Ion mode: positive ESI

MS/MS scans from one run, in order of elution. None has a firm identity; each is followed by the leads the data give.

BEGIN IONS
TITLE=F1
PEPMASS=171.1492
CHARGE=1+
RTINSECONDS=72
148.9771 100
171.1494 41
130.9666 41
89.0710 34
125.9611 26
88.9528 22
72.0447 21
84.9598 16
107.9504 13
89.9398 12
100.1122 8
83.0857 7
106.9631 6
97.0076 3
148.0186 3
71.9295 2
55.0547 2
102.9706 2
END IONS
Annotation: Ion formula probably C9H19N2O+. Much of the strong signal is not assigned to this ion.

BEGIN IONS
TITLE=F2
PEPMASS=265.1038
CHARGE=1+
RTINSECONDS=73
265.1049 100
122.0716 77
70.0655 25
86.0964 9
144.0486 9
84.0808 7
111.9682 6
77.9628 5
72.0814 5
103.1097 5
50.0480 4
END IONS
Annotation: Small ions: 72.0814 C4H10N+, 70.0655 C4H8N+. Commonly read as 70.0655 (proline immonium), though other structures fit.

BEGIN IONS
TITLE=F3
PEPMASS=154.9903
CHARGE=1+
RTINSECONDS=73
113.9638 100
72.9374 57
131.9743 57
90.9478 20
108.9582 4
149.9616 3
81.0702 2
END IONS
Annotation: Likely inorganic or metal-containing ion. Confidence 0.80.

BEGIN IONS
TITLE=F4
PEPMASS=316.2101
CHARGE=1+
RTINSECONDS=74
114.0662 100
316.2123 87 precursor
216.1236 77 C10H18NO4+
86.0966 65 C5H12N+
159.0653 26 C7H11O4+
176.0920 21 C7H14NO4+
70.0654 20 C4H8N+
199.1807 17
84.0808 16 C5H10N+
157.0971 15
149.0597 6 C9H9O2+
229.1558 5
85.0650 5 C5H9O+
217.1247 5
116.0706 5
265.1039 4
158.0997 4
112.0498 4
END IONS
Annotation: Likely formula C16H29NO5 ([M+H]+, ion C16H30NO5+). Confidence 0.73.
Structure candidates for C16H29NO5 [M+H]+, most likely first: COC(=O)CCC(=O)OCCN1C(C)(C)CC(O)CC1(C)C (0.38) | C=C(CC(=O)OC)OOCCN1C(C)(C)CC(O)CC1(C)C (0.13) | CC1(C)CC(O)CC(C)(C)N1CCOC(=O)CCCC(=O)O (in silico) (0.04) | other (0.45)

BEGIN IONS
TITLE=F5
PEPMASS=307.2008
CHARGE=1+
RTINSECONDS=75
307.2011 100 precursor
84.0810 35 C5H10N+
86.0964 12 C5H12N+
136.1121 12 C9H14N+
130.0864 6 C6H12NO2+
126.0912 6 C7H12NO+
112.0564 6
196.1220 5
219.0207 4
END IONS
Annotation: Likely formula C17H26N2O3 ([M+H]+, ion C17H27N2O3+). This scan alone may not settle the call. Confidence 0.73.
Structure candidates for C17H26N2O3 [M+H]+, most likely first: CC(=O)NC(CCCCNCCCc1ccccc1)C(=O)O (in silico) (0.11) | other (0.89)

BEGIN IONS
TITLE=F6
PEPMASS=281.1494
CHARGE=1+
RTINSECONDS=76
281.1498 100 precursor
86.0964 37 C5H12N+
195.1126 23 C10H15N2O2+ (loss of C4H6O2)
84.0811 10 C5H10N+
168.1137 8
137.0607 8 C8H9O2+
109.1017 8 C8H13+
87.0443 7 C4H7O2+
69.0705 6 C5H9+
70.0656 6 C4H8N+
147.0916 5 C9H11N2+
84.9598 5
58.9415 4
END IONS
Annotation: Ion formula probably C14H21N2O4+. Confidence 0.78.

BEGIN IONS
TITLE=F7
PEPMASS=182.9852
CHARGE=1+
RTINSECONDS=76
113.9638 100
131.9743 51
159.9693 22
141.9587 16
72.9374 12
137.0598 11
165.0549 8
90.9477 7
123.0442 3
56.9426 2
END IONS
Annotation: Likely inorganic or metal-containing ion. Confidence 0.80.

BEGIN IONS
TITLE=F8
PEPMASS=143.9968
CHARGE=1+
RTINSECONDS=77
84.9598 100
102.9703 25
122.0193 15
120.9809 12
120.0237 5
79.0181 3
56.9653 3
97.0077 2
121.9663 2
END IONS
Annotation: Likely inorganic or metal-containing ion. Confidence 0.80.

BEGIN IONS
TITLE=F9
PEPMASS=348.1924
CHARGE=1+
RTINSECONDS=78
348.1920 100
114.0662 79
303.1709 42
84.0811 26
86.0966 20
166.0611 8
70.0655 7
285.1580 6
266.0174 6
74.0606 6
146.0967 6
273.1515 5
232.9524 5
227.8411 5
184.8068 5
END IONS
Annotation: Formula candidates: C18H26N3O4+, score 0.63. Top candidate: [M+H]+ of C18H25N3O4. Under C18H26N3O4+: peaks explained: 303.1709 C17H23N2O3+, 166.0611 C7H8N3O2+, 146.0967 C10H12N+, 114.0662 C4H8N3O+, 86.0966 C5H12N+, 84.0811 C5H10N+, 74.0606 C3H8NO+, 70.0655 C4H8N+. Losses from the precursor: CH3NO to 303.1709.

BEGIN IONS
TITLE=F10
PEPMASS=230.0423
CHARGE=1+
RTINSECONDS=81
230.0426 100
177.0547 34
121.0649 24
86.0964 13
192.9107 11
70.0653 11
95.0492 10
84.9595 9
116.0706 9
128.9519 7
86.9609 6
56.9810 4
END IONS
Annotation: Composition C10H9NNaO4+; not identified further. Another ion of the same compound would help confirm this.

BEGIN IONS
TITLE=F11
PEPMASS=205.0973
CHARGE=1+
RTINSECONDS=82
188.0707 100 C11H10NO2+ (loss of NH3)
146.0602 84 C9H8NO+ (loss of C2H5NO)
162.0309 41
140.0365 30
128.9506 19
149.0418 19
163.9403 19
181.9512 17
178.0501 14
60.0449 9 C2H6NO+
144.0806 9 C10H10N+ (loss of CH3NO2)
118.0651 6 C8H8N+ (loss of C3H5NO2)
146.9617 6
139.0285 6
153.0258 6
135.9458 5
123.0810 5 C8H11O+ (loss of C3H2N2O)
105.9347 5
END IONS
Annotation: [M+H]+ of C11H12N2O2; best candidate, uncertain: Tryptophan, NC(Cc1c[nH]c2ccccc12)C(=O)O. Confidence 0.51.
Structure candidates for C11H12N2O2 [M+H]+, most likely first: Tryptophan, NC(Cc1c[nH]c2ccccc12)C(=O)O (0.51) | other (0.49)

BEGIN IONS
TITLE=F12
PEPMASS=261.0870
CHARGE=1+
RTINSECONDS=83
188.0706 100 C11H10NO2+ (loss of C2H3NO2)
170.0602 52 C11H8NO+ (loss of C2H5NO3)
145.0757 27 C9H9N2+
237.9083 22
86.0966 6
70.0654 6 C4H8N+
171.0641 4
84.0807 3
197.1518 3
133.8217 3
120.0809 3
239.0216 3
84.9598 3
174.0878 3
153.0323 3
142.0649 3
END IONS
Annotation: [M+H]+ of C13H12N2O4, probably O=C(O)C1Cc2c([nH]c3ccccc23)C(C(=O)O)N1. Confidence 0.71.
Structure candidates for C13H12N2O4 [M+H]+, most likely first: O=C(O)C1Cc2c([nH]c3ccccc23)C(C(=O)O)N1 (0.71) | other (0.29)

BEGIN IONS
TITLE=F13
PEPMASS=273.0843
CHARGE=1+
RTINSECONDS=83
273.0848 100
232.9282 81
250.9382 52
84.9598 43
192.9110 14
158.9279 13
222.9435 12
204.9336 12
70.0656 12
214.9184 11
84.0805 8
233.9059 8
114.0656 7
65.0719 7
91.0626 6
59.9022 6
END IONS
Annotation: Likely inorganic or metal-containing ion. This scan alone may not settle the call. Confidence 0.78.

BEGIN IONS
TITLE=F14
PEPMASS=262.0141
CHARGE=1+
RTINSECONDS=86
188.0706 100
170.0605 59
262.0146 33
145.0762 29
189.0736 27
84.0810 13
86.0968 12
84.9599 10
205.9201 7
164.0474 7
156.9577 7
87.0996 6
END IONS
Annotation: Unknown.

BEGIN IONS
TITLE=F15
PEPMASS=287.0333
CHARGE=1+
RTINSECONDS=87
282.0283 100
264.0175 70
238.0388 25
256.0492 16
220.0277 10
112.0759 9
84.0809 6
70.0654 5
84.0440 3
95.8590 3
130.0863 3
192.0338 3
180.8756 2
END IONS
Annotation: Small ions: 112.0759 C6H10NO+, 84.0809 C5H10N+, 70.0654 C4H8N+.
